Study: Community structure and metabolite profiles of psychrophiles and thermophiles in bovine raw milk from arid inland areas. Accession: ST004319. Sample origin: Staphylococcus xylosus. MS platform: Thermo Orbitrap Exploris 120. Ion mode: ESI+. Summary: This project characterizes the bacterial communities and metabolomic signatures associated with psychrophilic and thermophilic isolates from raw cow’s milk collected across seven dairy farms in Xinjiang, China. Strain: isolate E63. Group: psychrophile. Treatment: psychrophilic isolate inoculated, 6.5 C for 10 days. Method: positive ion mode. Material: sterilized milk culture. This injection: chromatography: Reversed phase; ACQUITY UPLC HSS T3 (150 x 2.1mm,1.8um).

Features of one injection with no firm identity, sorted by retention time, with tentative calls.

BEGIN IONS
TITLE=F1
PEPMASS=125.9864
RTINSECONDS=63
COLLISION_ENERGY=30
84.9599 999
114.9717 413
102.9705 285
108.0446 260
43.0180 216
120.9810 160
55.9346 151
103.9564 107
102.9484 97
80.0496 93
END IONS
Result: Reads as inorganic or metal-containing ion. This scan alone may not settle the call. Estimated probability 0.78.

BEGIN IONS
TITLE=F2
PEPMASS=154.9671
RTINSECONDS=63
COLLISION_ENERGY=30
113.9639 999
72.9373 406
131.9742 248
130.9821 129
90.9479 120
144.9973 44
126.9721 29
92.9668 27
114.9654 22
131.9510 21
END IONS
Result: Reads as inorganic or metal-containing ion. Estimated probability 0.80. The spectrum may be mixed.

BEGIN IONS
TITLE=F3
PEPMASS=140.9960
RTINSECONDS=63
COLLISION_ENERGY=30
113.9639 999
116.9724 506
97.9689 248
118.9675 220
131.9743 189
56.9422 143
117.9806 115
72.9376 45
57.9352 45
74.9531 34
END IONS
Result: Reads as inorganic or metal-containing ion. Estimated probability 0.80.

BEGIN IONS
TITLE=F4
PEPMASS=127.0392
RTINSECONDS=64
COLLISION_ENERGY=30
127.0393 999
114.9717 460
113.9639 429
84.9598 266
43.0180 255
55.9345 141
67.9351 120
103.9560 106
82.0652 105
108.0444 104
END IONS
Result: Composition C6H7O3+; not identified further. This scan alone may not settle the call. Much of the strong signal is not assigned to this ion. The spectrum may be mixed.

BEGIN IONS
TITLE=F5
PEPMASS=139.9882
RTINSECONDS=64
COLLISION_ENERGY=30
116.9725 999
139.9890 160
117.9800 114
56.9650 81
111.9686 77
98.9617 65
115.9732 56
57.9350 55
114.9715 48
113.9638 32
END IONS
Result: Reads as inorganic or metal-containing ion. Estimated probability 0.80.

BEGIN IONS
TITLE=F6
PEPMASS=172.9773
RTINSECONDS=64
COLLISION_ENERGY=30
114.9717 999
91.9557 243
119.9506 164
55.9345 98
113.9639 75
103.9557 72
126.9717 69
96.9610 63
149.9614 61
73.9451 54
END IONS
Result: Reads as inorganic or metal-containing ion. Estimated probability 0.80.

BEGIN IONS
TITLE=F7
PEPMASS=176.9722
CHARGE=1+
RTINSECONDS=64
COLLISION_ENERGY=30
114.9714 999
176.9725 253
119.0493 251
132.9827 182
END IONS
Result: Reads as inorganic or metal-containing ion. This scan alone may not settle the call. Estimated probability 0.78.

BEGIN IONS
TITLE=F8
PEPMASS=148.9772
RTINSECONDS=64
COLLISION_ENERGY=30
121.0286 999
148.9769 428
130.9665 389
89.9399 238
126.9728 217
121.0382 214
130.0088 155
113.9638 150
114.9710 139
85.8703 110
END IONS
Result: Probably not a sample metabolite as such: iron adduct ion, FeC3H6N2Na+. Estimated probability 0.95. The spectrum may be mixed.

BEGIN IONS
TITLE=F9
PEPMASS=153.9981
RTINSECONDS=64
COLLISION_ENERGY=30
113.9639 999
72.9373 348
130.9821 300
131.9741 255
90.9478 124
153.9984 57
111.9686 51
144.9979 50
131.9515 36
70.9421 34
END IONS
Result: Reads as inorganic or metal-containing ion. Estimated probability 0.80.

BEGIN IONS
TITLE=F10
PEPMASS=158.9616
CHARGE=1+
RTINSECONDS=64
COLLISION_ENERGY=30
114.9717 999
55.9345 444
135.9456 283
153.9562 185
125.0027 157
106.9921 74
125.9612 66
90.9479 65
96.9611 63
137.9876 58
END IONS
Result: Reads as inorganic or metal-containing ion. Estimated probability 0.80.

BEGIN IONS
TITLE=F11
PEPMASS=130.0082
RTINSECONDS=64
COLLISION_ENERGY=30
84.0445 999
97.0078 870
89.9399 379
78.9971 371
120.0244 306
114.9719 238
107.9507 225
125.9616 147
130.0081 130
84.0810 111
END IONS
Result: Unknown. The spectrum may be mixed.

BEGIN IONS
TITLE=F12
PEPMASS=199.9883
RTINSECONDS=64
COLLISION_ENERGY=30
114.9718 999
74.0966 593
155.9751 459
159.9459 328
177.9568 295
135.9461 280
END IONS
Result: Reads as inorganic or metal-containing ion. Estimated probability 0.80.

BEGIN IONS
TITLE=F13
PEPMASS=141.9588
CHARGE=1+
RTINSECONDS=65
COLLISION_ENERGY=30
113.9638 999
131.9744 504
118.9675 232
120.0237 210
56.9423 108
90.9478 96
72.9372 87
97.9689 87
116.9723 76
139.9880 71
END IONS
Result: Reads as inorganic or metal-containing ion. Estimated probability 0.80.

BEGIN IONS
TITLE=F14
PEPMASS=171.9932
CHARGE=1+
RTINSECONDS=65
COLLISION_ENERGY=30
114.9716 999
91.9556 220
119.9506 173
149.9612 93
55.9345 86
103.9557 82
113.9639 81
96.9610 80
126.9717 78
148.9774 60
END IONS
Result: Reads as inorganic or metal-containing ion. Estimated probability 0.80.

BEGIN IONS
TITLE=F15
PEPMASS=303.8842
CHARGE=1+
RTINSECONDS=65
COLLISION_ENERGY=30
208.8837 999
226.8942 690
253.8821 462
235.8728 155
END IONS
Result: Reads as inorganic or metal-containing ion. Estimated probability 0.80.

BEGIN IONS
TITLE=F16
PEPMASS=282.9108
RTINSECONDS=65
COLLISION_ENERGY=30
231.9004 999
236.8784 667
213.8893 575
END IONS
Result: Reads as inorganic or metal-containing ion. Estimated probability 0.80.

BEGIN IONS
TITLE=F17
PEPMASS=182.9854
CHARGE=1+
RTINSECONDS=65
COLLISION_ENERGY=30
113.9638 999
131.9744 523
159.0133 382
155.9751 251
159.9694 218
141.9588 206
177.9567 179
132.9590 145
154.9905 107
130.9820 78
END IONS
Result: Reads as inorganic or metal-containing ion. Estimated probability 0.80.

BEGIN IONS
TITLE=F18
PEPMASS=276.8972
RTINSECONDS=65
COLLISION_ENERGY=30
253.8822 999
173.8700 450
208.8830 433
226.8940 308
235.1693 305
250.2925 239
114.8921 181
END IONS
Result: Reads as inorganic or metal-containing ion. Estimated probability 0.80.

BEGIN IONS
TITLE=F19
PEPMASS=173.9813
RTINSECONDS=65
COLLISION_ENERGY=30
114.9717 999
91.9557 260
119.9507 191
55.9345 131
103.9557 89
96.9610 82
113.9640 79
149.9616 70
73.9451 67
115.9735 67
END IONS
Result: Reads as inorganic or metal-containing ion. Estimated probability 0.80.

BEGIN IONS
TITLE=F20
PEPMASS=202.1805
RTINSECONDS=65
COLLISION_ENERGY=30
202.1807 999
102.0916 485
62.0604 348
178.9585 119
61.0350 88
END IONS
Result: Tentatively 4-Hydroxy-1-(2-hydroxyethyl)-2,2,6,6-tetramethylpiperidine, CC1(C)CC(O)CC(C)(C)N1CCO (C11H23NO2, [M+H]+). Estimated probability 0.68.
Annotated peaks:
  62.0604 C2H8NO+
  102.0916 C5H12NO+
  202.1807 C11H24NO2+ (precursor)
Structure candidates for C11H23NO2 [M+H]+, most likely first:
  4-Hydroxy-1-(2-hydroxyethyl)-2,2,6,6-tetramethylpiperidine, CC1(C)CC(O)CC(C)(C)N1CCO, p=0.68
  1-(methoxymethyl)-2,2,6,6-tetramethylpiperidin-4-ol, COCN1C(C)(C)CC(O)CC1(C)C, p=0.04
  1-ethoxy-2,2,6,6-tetramethylpiperidin-4-ol, CCON1C(C)(C)CC(O)CC1(C)C, p=0.03
  something else, p=0.25

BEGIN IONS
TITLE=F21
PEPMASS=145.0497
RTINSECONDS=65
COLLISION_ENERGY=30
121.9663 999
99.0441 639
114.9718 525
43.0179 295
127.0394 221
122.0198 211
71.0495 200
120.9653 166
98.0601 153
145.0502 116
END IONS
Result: Composition C6H9O4+; not identified further. Much of the strong signal is not assigned to this ion. The spectrum may be mixed.

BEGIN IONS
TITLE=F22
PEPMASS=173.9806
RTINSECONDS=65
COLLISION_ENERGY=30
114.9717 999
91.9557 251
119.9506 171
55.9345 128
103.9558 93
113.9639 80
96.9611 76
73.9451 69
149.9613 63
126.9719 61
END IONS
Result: Reads as inorganic or metal-containing ion. Estimated probability 0.80.

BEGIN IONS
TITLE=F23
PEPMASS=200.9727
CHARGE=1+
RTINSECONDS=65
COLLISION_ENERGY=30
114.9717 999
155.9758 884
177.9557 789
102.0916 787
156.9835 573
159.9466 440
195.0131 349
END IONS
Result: Reads as inorganic or metal-containing ion. Estimated probability 0.80.

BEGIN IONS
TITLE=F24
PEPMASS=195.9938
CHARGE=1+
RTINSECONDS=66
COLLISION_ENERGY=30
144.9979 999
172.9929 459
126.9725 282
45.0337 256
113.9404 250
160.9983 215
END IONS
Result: Reads as inorganic or metal-containing ion. This scan alone may not settle the call. Estimated probability 0.78.

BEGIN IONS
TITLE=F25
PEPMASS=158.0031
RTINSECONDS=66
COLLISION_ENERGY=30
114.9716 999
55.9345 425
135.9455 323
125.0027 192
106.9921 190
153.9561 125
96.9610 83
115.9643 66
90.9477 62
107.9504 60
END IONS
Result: Reads as inorganic or metal-containing ion. Estimated probability 0.80.

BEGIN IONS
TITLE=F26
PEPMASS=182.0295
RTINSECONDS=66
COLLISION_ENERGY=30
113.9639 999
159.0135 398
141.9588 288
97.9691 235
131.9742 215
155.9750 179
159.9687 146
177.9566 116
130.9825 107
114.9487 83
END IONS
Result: Reads as inorganic or metal-containing ion. Estimated probability 0.80.

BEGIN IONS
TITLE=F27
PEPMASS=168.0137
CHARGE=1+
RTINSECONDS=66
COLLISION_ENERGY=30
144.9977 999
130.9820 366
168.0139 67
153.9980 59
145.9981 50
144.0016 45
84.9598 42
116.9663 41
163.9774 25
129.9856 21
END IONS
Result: Reads as inorganic or metal-containing ion. This scan alone may not settle the call. Estimated probability 0.78.

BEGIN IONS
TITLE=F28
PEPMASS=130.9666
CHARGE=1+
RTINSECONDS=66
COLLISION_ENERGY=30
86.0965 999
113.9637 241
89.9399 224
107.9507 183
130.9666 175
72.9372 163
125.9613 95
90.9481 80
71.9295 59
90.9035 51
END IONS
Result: Probably not a sample metabolite as such: iron adduct ion, FeC2H5NO2+. Estimated probability 0.97.

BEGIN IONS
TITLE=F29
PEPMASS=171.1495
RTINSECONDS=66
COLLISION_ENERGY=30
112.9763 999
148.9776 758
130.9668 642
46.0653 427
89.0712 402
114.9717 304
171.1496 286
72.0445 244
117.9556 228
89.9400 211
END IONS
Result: Composition C9H19N2O+; not identified further. This scan alone may not settle the call. Much of the strong signal is not assigned to this ion. The spectrum may be mixed.

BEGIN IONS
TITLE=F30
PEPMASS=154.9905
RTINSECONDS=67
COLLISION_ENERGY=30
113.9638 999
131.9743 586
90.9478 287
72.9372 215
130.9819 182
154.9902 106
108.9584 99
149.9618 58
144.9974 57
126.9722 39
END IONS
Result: Reads as inorganic or metal-containing ion. Estimated probability 0.80.
